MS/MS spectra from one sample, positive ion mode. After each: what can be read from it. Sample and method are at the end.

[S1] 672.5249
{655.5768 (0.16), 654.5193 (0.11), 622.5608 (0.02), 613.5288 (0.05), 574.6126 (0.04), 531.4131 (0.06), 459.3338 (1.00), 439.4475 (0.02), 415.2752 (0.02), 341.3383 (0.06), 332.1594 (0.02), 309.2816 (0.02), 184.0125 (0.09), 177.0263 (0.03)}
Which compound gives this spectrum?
Ion formula C34H74NO11+; adduct and structure open. This scan alone may not settle the call. Much of the strong signal is not assigned to this ion. RT = 1291 s

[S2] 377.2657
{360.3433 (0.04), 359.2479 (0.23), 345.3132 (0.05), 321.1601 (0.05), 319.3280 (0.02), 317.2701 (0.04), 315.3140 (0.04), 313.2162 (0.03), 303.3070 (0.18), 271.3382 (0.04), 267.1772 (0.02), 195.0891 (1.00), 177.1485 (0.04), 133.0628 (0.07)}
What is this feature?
Ion formula C21H38NaO4+; adduct and structure open. This ion alone may not settle the call. Much of the strong signal is not assigned to this ion. RT = 1296 s

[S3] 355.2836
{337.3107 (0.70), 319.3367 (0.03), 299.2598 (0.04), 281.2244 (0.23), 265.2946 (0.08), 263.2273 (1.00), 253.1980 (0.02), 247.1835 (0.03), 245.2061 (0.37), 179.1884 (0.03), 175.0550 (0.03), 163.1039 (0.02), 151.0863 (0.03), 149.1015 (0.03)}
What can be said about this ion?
Ion formula probably C21H39O4+. This scan alone may not settle the call. Much of the strong signal is not assigned to this ion. RT = 1297 s

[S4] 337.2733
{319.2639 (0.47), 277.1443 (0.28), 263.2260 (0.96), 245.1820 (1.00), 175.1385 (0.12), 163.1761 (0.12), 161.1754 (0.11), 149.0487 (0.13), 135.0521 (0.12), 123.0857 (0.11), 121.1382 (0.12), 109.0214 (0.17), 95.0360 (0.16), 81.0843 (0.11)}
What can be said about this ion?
Ion formula probably C21H37O3+. Much of the strong signal is not assigned to this ion. RT = 1300 s

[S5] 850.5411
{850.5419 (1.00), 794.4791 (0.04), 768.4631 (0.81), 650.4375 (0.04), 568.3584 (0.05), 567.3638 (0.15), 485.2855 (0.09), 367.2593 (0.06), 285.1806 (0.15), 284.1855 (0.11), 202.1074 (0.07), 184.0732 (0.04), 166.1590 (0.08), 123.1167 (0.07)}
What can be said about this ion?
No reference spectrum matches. Formula: undetermined. Small ions: 166.1590 C11H20N+, 123.1167 C9H15+. RT = 1313 s

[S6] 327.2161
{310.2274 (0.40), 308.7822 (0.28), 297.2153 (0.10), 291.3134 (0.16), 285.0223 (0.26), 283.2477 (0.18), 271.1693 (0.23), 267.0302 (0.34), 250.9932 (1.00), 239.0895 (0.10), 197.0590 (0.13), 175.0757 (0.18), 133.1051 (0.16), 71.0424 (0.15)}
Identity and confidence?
Ion formula probably C18H31O5+. This spectrum alone may not be enough to confirm it. Much of the strong signal is not assigned to this ion. RT = 1321 s

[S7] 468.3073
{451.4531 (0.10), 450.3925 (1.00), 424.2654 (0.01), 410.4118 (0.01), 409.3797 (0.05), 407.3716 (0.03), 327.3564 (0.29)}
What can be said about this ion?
Ion formula probably C22H47NO7P+. Much of the strong signal is not assigned to this ion. RT = 1323 s

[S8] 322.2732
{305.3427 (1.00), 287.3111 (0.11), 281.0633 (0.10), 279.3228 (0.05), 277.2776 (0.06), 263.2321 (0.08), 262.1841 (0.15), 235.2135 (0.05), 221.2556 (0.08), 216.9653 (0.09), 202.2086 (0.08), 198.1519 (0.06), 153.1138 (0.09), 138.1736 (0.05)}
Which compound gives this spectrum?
Ion formula probably C20H36NO2+. Much of the strong signal is not assigned to this ion. RT = 1326 s

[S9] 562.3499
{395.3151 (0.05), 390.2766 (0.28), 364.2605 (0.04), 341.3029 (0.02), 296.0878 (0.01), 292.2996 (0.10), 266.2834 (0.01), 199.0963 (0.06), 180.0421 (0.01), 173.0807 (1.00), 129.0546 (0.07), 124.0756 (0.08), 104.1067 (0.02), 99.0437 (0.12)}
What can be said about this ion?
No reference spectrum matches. Formula candidates: C28H53NO8P+, score 0.33; C35H48NO5+, score 0.14. RT = 1332 s

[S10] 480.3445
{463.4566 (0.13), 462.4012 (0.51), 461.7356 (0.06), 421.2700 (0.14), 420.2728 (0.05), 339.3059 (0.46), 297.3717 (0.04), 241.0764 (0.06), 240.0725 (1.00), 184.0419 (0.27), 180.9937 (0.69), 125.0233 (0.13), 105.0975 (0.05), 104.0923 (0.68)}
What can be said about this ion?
Ion formula probably C24H51NO6P+. RT = 1338 s

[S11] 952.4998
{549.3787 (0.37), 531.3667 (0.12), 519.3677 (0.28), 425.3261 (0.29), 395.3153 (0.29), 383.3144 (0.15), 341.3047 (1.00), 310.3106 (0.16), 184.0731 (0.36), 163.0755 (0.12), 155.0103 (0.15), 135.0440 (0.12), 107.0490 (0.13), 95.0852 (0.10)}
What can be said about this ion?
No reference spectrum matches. Formula: undetermined. Small ions: 95.0852 C7H11+. RT = 1339 s

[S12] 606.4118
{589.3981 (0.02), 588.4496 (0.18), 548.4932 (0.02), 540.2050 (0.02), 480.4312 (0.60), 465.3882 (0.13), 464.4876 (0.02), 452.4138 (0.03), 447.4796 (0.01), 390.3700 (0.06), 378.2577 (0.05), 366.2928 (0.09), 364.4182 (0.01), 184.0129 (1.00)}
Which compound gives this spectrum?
Likely formula C31H60NO8P ([M+H]+, ion C31H61NO8P+). RT = 1342 s

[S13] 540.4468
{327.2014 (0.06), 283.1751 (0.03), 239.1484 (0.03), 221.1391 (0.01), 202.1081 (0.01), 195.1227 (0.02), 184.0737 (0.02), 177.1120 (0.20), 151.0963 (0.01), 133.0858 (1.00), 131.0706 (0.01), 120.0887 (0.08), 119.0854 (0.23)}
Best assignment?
Likely formula C28H58O8 ([M+NH4]+, ion C28H62NO8+). RT = 1342 s.
Assigned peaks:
  119.0854 C9H11+
  327.2014 C14H31O8+
Candidates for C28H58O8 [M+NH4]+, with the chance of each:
  CCCCCCCCCCCCCCOCCOCCOCCOCCOCCOCCOCCO, p=0.51
  CCCCCCCCCCCCC(C)OCCOCCOCCOCCOCCOCCOCCO (in silico), p=0.03
  other, p=0.46

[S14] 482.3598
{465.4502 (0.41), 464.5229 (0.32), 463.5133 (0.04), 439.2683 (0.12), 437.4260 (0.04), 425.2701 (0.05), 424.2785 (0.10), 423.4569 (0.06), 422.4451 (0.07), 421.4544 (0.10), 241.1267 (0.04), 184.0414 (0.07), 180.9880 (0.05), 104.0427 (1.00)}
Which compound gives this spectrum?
Ion formula C24H53NO6P+; adduct and structure open. This scan alone may not settle the call. Much of the strong signal is not assigned to this ion. RT = 1347 s

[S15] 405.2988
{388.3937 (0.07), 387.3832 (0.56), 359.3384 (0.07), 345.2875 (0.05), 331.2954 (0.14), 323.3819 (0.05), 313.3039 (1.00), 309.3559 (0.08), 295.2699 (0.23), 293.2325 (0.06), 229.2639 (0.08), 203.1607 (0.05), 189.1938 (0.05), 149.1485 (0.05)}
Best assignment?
Ion formula C25H41O4+; adduct and structure open. This scan alone may not settle the call. Much of the strong signal is not assigned to this ion. RT = 1349 s

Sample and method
Organism: Papio anubis
Mass spectrometer: LTQ Orbitrap Velos (Thermo Scientific)
Study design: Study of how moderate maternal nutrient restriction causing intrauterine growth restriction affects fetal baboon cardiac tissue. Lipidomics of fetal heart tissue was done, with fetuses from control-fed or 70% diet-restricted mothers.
Run details: material: fetal cardiac tissue
Study: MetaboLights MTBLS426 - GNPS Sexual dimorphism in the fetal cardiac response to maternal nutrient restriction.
